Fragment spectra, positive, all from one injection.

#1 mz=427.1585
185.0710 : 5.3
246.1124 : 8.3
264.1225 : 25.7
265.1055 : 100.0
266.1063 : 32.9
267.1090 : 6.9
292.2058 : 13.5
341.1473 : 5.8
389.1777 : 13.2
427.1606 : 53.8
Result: Ion formula probably C18H28NaO10+. Confidence 0.70. Elutes at 3.0 min.
Annotated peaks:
265.1055 = C12H18NaO5+
341.1473 = C13H25O10+ loss of C5H3Na
427.1606 = C18H28NaO10+ precursor

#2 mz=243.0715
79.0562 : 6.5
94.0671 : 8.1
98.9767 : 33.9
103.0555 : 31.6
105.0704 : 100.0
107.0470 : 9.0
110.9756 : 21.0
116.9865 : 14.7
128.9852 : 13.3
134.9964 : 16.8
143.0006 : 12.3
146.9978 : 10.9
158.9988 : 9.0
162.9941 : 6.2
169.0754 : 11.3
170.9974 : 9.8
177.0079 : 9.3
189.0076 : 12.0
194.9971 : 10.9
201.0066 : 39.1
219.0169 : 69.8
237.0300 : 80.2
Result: Low-mass fragments fit 103.0555 C8H7+. Elutes at 3.1 min.

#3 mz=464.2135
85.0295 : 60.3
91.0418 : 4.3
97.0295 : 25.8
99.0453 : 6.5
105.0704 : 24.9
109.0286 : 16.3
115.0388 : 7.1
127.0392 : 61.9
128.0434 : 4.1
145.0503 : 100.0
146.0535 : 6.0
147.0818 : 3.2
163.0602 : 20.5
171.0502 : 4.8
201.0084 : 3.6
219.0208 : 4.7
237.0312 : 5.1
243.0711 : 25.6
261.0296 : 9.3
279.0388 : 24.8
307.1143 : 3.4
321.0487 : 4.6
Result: Tentatively OCC1OC(OCC2OC(OCCc3ccccc3)C(O)C(O)C2O)C(O)C(O)C1O or a related isomer (C20H30O11, [M+NH4]+). Confidence 0.52. Elutes at 3.1 min.
Annotated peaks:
85.0295 = C4H5O2+
97.0295 = C5H5O2+
99.0453 = C5H7O2+
105.0704 = C8H9+
109.0286 = C6H5O2+
115.0388 = C5H7O3+
127.0392 = C6H7O3+
145.0503 = C6H9O4+
163.0602 = C6H11O5+
171.0502 = C4H11O7+
243.0711 = C7H15O9+
Possible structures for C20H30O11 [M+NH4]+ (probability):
OCC1OC(OCC2OC(OCCc3ccccc3)C(O)C(O)C2O)C(O)C(O)C1O: 26%
Phenethyl sophoroside, OCC1OC(OC2C(OCCc3ccccc3)OC(CO)C(O)C2O)C(O)C(O)C1O: 5%
CC(OC1OC(COC2OC(CO)C(O)C(O)C2O)C(O)C(O)C1O)c1ccccc1: 3%
not listed: 66%

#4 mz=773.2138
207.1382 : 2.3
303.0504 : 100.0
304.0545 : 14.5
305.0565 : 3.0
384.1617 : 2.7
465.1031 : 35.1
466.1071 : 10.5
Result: Tentatively CC1OC(OCC2OC(Oc3cc(O)c4c(=O)c(OC5OC(CO)C(O)C(O)C5O)c(-c5ccc(O)c(O)c5)oc4c3)C(O)C(O)C2O)C(O)C(O)C1O or a related isomer (C33H40O21, [M+H]+). Class: Flavonoids. Confidence 0.53. Elutes at 3.1 min.
Annotated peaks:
303.0504 = C15H11O7+
465.1031 = C21H21O12+

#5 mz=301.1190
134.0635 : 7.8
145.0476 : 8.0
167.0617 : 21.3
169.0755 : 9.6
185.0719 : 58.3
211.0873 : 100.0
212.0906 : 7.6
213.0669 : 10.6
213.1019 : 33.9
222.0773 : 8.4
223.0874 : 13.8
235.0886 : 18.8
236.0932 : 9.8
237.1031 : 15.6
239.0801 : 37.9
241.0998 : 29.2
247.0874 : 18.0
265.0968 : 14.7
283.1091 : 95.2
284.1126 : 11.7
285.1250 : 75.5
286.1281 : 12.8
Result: Tentatively 3,4,5-trihydroxy-1-(9H-pyrido[3,4-b]indol-1-yl)pentan-1-one, O=C(CC(O)C(O)CO)c1nccc2c1[nH]c1ccccc12 (C16H16N2O4, [M+H]+). Confidence 0.50. Elutes at 3.2 min.
Annotated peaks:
167.0617 = C11H7N2+
185.0719 = C11H9N2O+
211.0873 = C13H11N2O+ loss of C3H6O3
213.0669 = C12H9N2O2+ loss of C4H8O2
213.1019 = C13H13N2O+ loss of C3H4O3
222.0773 = C11H12NO4+ loss of C5H5N
223.0874 = C14H11N2O+ loss of C2H6O3
235.0886 = C15H11N2O+ loss of CH6O3
236.0932 = C12H14NO4+ loss of C4H3N
237.1031 = C15H13N2O+ loss of CH2O2 + H2O
247.0874 = C16H11N2O+ loss of 3 H2O
265.0968 = C16H13N2O2+ loss of 2 H2O
283.1091 = C16H15N2O3+ loss of H2O
Possible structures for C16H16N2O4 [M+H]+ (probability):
3,4,5-trihydroxy-1-(9H-pyrido[3,4-b]indol-1-yl)pentan-1-one, O=C(CC(O)C(O)CO)c1nccc2c1[nH]c1ccccc12: 50%
not listed: 50%

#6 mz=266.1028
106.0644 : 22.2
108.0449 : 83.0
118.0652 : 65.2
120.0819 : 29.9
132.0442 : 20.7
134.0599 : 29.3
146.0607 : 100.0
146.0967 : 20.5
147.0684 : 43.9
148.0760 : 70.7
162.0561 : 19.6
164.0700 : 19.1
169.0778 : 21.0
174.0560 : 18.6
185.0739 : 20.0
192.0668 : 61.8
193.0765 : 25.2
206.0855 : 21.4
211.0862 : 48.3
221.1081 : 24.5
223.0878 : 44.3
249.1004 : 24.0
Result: C13H16NO5+; most likely C13H15NO5 as [M+H]+. No structure assigned. Confidence 0.88. Elutes at 3.4 min.
Annotated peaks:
108.0449 = C6H6NO+
118.0652 = C8H8N+
120.0819 = C8H10N+
132.0442 = C8H6NO+
134.0599 = C8H8NO+
146.0607 = C9H8NO+
146.0967 = C10H12N+
147.0684 = C9H9NO+•
148.0760 = C9H10NO+
162.0561 = C9H8NO2+
174.0560 = C10H8NO2+ loss of C3H8O3
192.0668 = C10H10NO3+ loss of C3H6O2
249.1004 = C13H15NO4+•

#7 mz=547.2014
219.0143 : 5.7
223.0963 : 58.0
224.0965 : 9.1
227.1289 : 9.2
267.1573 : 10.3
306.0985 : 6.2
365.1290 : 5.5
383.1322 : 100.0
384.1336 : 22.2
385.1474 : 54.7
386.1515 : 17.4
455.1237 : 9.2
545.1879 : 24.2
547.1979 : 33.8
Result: C22H36NaO14+; most likely C22H36O14 as [M+Na]+. No structure assigned. Confidence 0.90. Elutes at 3.4 min.
Annotated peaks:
219.0143 = C7H7O8+
223.0963 = C12H15O4+
227.1289 = C12H19O4+
267.1573 = C13H24NaO4+
365.1290 = C11H25O13+
383.1322 = C16H24NaO9+
385.1474 = C16H26NaO9+
547.1979 = C22H36NaO14+ precursor

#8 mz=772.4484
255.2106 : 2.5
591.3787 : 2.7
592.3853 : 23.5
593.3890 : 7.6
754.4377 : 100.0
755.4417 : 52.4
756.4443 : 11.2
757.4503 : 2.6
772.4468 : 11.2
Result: C39H66NO14+; most likely C39H65NO14 as [M+H]+. No structure assigned. Confidence 0.81. Elutes at 3.8 min.
Annotated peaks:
592.3853 = C33H54NO8+
754.4377 = C39H64NO13+ loss of H2O
772.4468 = C39H66NO14+ precursor

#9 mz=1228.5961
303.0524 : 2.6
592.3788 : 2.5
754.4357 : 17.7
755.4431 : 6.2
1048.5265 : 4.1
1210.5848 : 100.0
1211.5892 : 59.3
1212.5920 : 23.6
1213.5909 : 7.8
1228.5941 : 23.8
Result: C56H94NO28+; most likely C56H93NO28 as [M+H]+. No structure assigned. Confidence 0.75. Elutes at 3.8 min.
Annotated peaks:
754.4357 = C36H66O16+•
755.4431 = C36H67O16+
1210.5848 = C56H92NO27+ loss of H2O
1228.5941 = C56H94NO28+ precursor

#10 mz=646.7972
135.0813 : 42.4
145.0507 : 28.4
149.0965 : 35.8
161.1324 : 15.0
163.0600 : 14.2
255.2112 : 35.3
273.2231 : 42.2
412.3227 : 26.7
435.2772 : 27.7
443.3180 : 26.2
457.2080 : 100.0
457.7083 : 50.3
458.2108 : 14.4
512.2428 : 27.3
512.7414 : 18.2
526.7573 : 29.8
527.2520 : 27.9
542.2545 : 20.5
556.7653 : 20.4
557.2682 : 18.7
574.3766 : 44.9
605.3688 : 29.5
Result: Low-mass fragments fit 161.1324 C12H17+, 135.0813 C9H11O+. Elutes at 3.8 min.

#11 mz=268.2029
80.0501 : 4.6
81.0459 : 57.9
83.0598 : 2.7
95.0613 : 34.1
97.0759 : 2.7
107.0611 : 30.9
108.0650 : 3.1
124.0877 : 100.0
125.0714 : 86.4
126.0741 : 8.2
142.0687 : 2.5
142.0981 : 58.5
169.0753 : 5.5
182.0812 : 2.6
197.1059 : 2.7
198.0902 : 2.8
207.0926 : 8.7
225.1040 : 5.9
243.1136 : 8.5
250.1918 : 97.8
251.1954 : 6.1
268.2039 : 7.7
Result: Tentatively CCCCCCCC(=O)NC(CO)Cc1cnc[nH]1 (C14H25N3O2, [M+H]+). Class: Fatty Acyls. Confidence 0.64. Elutes at 3.8 min.
Annotated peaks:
80.0501 = C5H6N+
81.0459 = C4H5N2+
95.0613 = C5H7N2+
107.0611 = C6H7N2+
124.0877 = C6H10N3+
125.0714 = C6H9N2O+
142.0981 = C6H12N3O+
250.1918 = C14H24N3O+ loss of H2O
268.2039 = C14H26N3O2+ precursor
Possible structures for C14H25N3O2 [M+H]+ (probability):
CCCCCCCC(=O)NC(CO)Cc1cnc[nH]1: 64%
not listed: 36%

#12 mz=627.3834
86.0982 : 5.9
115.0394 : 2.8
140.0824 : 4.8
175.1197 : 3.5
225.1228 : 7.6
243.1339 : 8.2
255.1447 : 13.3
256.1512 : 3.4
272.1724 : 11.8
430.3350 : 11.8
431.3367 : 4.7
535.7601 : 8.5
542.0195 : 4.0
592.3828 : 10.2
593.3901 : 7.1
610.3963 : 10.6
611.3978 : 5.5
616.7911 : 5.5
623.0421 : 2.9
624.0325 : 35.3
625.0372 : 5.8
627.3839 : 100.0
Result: Ion formula probably C28H51N8O8+. This scan alone may not settle the call. Elutes at 3.8 min.

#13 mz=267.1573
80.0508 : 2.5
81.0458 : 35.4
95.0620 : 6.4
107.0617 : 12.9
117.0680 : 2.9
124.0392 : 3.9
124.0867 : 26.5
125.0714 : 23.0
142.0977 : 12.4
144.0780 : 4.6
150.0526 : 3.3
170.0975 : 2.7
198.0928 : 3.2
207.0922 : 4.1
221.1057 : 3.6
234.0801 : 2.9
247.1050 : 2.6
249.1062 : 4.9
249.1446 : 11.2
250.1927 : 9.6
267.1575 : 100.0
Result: Candidate ion formulas, none certain: C11H19N6O2+ 0.13. Low-mass fragments fit 170.0975 C12H12N+, 142.0977 C6H12N3O+, 124.0867 C6H10N3+, 81.0458 C4H5N2+. Elutes at 3.8 min.

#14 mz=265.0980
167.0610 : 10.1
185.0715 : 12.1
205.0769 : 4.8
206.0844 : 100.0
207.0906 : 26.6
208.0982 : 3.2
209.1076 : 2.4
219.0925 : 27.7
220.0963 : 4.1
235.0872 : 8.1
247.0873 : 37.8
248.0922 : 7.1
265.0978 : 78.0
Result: Likely Perlolyrine, OCc1ccc(-c2nccc3c2[nH]c2ccccc23)o1 (C16H12N2O2, [M+H]+). Confidence 0.74. Elutes at 3.9 min.
Annotated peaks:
167.0610 = C11H7N2+ (*c1nccc2c1[nH]c1ccccc12)
185.0715 = C11H9N2O+ loss of C5H4O
205.0769 = C14H9N2+ loss of C2H4O2
206.0844 = C14H10N2+•
219.0925 = C15H11N2+ loss of CH2O2
235.0872 = C15H11N2O+ loss of CH2O
247.0873 = C16H11N2O+ loss of H2O
265.0978 = C16H13N2O2+ precursor
Possible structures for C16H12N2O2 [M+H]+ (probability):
Perlolyrine, OCc1ccc(-c2nccc3c2[nH]c2ccccc23)o1: 74%
not listed: 26%

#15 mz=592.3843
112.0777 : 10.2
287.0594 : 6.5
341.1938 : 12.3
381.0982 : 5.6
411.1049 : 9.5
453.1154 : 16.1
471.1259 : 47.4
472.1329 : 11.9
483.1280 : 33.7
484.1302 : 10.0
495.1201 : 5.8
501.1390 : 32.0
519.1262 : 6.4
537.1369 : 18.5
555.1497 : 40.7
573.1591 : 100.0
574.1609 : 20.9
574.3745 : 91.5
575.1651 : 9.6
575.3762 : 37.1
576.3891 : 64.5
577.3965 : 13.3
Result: Ion formula probably C33H54NO8+. This scan alone may not settle the call. Elutes at 4.0 min.

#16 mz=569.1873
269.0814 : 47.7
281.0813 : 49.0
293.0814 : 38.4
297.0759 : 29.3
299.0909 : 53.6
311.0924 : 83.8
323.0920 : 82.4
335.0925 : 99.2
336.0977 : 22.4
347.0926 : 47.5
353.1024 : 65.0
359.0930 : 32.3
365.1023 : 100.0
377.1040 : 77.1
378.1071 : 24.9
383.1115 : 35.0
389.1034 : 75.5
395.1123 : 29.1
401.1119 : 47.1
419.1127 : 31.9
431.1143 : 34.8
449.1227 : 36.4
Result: C26H33O14+; most likely C26H32O14 as [M+H]+. No structure assigned. Some main peaks are unassigned, so the spectrum may be mixed. Elutes at 4.0 min.

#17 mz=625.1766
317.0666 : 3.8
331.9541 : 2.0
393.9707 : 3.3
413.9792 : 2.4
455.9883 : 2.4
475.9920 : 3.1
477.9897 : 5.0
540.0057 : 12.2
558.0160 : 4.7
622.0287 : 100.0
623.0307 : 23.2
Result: The ion is C28H33O16+. Some main peaks are unassigned, so the spectrum may be mixed. Elutes at 4.0 min.

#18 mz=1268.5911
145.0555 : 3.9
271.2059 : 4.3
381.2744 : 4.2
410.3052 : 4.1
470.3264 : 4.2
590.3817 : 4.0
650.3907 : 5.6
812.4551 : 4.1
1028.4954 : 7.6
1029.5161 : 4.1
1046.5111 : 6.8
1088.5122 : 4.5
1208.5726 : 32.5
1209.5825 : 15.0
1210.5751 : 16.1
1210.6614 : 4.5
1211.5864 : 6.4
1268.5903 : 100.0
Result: C58H94NO29+; most likely C58H93NO29 as [M+H]+. No structure assigned. Confidence 0.80. Elutes at 4.0 min.
Annotated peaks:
271.2059 = C19H27O+
410.3052 = C27H40NO2+
470.3264 = C29H44NO4+
812.4551 = C34H70NO20+
1029.5161 = C47H81O24+
1046.5111 = C46H80NO25+
1208.5726 = C56H90NO27+ loss of C2H4O2
1209.5825 = C56H91NO27+•
1268.5903 = C58H94NO29+ precursor

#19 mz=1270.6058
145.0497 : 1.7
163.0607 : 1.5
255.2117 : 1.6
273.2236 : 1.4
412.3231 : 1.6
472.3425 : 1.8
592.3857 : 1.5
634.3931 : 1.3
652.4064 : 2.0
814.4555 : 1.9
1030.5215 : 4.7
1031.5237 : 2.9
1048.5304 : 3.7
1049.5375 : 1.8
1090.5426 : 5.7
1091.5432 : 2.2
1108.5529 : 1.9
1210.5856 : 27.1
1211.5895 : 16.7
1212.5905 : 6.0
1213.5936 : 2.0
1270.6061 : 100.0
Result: C58H94NO29+; most likely C58H93NO29 as [M+H]+. No structure assigned. What was isolated is the M+2 isotope of that ion. Confidence 0.76. Elutes at 4.0 min.

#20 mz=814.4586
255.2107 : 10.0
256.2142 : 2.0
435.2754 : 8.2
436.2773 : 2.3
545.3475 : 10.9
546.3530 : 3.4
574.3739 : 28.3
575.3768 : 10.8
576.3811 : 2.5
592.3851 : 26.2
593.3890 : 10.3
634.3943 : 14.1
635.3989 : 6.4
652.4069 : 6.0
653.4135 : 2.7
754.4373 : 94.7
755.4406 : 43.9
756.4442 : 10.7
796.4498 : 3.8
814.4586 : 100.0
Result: Precursor loses C2H4O2 to 754.4373, C6H12O6 to 634.3943. Elutes at 4.0 min.

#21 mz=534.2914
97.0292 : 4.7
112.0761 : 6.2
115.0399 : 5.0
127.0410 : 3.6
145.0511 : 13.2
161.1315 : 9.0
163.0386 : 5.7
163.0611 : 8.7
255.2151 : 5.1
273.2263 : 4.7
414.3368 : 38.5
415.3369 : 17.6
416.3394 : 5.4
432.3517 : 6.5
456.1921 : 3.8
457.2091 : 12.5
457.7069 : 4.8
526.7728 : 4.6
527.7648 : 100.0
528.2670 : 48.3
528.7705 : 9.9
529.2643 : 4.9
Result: Ion formula probably C25H44NO11+. Some main peaks are unassigned, so the spectrum may be mixed. Elutes at 4.1 min.

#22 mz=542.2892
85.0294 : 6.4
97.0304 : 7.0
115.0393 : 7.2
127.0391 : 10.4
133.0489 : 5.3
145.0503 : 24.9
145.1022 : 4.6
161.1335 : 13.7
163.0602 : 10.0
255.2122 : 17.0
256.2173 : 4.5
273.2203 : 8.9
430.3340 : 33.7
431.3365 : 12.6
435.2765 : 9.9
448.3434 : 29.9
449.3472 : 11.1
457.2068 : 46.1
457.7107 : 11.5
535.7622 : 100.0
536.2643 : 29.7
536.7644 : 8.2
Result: Low-mass fragments fit 161.1335 C12H17+, 115.0393 C5H7O3+, 85.0294 C4H5O2+. Elutes at 4.1 min.

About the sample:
Source given for the study: food metagenome
MS platform: maXis
Study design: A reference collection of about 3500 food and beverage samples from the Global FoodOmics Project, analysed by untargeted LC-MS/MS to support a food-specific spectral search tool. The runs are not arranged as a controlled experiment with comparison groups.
Material: food and beverage
Extract: ethanol
Method: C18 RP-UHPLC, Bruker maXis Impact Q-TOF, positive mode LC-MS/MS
Study: Global Foodomics dataset 3500
